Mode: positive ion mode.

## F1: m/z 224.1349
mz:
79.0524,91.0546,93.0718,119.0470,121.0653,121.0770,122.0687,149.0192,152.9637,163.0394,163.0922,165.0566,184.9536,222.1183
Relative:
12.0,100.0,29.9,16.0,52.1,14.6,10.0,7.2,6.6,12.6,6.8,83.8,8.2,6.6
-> Unassigned. RT = 547 s

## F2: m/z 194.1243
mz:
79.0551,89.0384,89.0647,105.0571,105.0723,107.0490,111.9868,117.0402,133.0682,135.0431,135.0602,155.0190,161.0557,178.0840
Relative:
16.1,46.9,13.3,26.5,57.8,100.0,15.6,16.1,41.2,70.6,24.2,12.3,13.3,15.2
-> No confident match or formula. RT = 554 s

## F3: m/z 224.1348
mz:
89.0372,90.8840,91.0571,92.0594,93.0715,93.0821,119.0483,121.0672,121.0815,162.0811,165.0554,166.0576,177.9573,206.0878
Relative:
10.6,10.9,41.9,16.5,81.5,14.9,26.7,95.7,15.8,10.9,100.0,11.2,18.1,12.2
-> Unassigned. RT = 562 s

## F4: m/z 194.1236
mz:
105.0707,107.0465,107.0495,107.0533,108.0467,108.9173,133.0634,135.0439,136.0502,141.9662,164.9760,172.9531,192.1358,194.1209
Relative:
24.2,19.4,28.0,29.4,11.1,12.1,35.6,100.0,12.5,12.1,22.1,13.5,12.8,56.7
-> Unassigned. RT = 568 s

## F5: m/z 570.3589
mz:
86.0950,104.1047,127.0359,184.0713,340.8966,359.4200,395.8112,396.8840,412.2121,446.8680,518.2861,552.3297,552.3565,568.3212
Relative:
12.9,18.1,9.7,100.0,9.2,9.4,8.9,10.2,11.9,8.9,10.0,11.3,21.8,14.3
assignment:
C5H12N+,-,-,-,-,-,-,-,-,-,-,-,-,-
-> C30H53NO7P+; most likely C30H52NO7P as [M+H]+. No structure assigned. Class: Glycerophospholipids. Confidence 0.76. RT = 568 s

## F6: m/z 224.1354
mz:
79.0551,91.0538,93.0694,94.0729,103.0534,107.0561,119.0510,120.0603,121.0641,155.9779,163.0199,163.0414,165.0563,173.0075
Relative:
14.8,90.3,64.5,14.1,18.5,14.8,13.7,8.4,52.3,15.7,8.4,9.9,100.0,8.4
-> Formula candidates: C9H22NO3S+ (score 0.11, explains 68%). RT = 574 s

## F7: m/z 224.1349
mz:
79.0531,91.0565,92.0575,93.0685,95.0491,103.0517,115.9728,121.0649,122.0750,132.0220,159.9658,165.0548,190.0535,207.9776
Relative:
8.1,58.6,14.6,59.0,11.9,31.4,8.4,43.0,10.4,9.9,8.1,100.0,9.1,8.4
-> Unknown. RT = 585 s

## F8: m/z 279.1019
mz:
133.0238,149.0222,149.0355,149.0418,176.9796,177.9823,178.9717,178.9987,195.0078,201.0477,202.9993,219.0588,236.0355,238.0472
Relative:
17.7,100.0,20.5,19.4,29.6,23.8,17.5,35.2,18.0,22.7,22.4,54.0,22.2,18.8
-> Formula candidates: C13H16ClN4O+ (score 0.10, explains 47%). RT = 599 s

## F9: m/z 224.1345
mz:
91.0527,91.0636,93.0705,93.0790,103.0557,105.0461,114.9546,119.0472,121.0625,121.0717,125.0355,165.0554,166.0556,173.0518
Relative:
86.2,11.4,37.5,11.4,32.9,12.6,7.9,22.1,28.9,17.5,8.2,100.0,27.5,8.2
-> Not annotated. RT = 623 s

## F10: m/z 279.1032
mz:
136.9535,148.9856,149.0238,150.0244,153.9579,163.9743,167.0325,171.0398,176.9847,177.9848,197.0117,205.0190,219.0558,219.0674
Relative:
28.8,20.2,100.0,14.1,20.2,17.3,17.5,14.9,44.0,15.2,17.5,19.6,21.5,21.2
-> Formula candidates: C10H19N2O5S+ (score 0.09, explains 65%). RT = 627 s

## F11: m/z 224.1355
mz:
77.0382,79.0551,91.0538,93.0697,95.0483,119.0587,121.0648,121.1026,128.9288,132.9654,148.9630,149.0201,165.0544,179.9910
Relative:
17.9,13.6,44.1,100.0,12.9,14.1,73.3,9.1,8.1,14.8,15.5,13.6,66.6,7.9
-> Not annotated. RT = 628 s

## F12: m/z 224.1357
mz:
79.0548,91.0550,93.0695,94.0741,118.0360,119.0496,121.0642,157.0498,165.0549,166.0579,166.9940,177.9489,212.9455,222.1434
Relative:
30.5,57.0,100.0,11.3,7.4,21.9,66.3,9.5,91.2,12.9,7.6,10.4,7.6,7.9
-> No confident match or formula. RT = 641 s

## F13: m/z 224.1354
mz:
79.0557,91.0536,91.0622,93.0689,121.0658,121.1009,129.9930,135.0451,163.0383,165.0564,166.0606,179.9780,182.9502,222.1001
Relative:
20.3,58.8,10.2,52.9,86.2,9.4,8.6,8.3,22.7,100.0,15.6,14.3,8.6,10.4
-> Formula candidates: C9H22NO3S+ (score 0.08, explains 55%). RT = 643 s

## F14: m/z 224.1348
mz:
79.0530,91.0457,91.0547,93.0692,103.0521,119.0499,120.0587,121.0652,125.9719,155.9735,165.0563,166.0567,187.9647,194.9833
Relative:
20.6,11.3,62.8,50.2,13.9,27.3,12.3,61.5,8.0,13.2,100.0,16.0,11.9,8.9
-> Formula candidates: C9H22NO3S+ (score 0.16, explains 67%). RT = 661 s

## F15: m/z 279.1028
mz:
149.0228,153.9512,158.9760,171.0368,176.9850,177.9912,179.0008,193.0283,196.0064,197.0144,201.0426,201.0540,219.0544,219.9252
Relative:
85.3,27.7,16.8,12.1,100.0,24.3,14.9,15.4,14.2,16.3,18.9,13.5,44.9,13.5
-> Formula candidates: C10H19N2O5S+ (score 0.09, explains 66%). Losses from the precursor: C6H6 to 201.0540. RT = 663 s

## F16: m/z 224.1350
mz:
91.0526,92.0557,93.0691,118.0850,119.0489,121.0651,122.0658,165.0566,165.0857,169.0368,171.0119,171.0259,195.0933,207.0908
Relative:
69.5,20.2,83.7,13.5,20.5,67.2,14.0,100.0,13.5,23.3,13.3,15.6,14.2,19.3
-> Formula candidates: C9H22NO3S+ (score 0.09, explains 53%). By mass alone: 118.0850 C5H12NO2+. RT = 709 s

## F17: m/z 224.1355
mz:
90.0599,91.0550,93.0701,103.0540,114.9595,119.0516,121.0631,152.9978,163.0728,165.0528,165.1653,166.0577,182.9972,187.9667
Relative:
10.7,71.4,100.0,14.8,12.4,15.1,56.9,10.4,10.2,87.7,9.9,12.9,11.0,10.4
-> No annotation. RT = 717 s

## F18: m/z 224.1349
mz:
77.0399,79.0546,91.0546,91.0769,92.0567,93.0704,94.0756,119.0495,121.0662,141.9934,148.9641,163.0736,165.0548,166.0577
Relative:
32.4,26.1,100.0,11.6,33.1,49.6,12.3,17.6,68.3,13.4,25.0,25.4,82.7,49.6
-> By mass alone: 91.0769 C4H11O2+. RT = 742 s

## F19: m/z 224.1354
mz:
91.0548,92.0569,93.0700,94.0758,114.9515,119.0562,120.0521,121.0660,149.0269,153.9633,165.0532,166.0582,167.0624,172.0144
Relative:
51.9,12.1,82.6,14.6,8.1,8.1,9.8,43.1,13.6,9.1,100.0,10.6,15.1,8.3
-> No annotation. RT = 758 s

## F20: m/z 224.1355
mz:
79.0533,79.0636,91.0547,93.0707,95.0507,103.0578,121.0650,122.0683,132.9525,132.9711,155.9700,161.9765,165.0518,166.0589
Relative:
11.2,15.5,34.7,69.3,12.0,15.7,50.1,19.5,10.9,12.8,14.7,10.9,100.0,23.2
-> Not annotated. RT = 800 s

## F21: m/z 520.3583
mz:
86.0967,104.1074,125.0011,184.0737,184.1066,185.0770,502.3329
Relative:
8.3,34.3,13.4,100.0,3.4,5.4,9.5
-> By mass alone: 104.1074 C5H14NO+, 86.0967 C5H12N+. Often a marker: 104.1074 (choline); isomers are possible. RT = 815 s

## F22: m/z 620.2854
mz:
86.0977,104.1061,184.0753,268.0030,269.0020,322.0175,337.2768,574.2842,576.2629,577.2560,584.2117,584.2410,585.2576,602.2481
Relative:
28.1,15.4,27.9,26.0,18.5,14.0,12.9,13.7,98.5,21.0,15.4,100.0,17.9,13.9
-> By mass alone: 104.1061 C5H14NO+, 86.0977 C5H12N+. Often a marker: 104.1061 (choline); isomers are possible. RT = 817 s

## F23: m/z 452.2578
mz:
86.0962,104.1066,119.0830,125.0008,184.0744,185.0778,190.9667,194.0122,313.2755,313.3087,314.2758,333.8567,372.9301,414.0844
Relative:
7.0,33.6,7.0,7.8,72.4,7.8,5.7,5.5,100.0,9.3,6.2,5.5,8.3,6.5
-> By mass alone: 104.1066 C5H14NO+, 86.0962 C5H12N+. Often a marker: 104.1066 (choline); isomers are possible. RT = 818 s

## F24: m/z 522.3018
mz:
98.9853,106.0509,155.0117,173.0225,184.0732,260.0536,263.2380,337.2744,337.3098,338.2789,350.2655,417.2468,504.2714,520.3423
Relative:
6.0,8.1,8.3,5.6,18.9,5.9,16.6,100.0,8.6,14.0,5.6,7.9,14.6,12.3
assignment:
-,-,-,-,-,C13H10NO5+,C18H31O+,C21H37O3+ (loss of C3H7NO8),C22H41O2+ (loss of C2H3NO9),-,-,C21H37O8+ (loss of C3H7NO3),-,-
-> Tentative composition C24H44NO11+. This spectrum alone may not be enough to confirm it. Confidence 0.55. RT = 835 s

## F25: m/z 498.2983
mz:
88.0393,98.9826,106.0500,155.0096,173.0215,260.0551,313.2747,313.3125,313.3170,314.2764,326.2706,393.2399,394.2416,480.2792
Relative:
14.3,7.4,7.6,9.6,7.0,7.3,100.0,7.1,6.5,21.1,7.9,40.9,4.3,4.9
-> Formula candidates: C26H45NO6P+ (score 0.14, explains 87%). By mass alone: 88.0393 C3H6NO2+. RT = 868 s

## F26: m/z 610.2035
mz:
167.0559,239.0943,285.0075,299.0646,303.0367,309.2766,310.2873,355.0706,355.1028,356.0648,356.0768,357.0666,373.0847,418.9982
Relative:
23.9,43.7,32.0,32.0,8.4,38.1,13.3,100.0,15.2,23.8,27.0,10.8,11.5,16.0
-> Reads as siloxane background ion. Confidence 0.95. RT = 958 s

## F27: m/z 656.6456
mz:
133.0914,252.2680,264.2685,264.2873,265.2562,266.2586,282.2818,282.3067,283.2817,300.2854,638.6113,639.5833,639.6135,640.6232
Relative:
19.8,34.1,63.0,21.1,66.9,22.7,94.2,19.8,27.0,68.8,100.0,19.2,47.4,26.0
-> Not annotated. RT = 959 s

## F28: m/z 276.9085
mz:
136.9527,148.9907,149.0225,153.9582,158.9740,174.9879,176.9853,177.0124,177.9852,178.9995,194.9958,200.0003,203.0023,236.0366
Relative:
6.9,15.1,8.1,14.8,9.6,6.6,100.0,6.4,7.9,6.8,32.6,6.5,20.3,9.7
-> Likely iron adduct ion: FeC6H5O7S+. Confidence 0.78. RT = 1035 s

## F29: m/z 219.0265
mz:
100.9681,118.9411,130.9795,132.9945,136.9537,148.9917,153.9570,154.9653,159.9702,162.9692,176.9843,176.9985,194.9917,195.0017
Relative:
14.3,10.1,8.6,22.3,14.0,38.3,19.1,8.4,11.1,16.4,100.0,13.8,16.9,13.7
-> Reads as inorganic or metal-containing ion. Confidence 0.80. RT = 1063 s
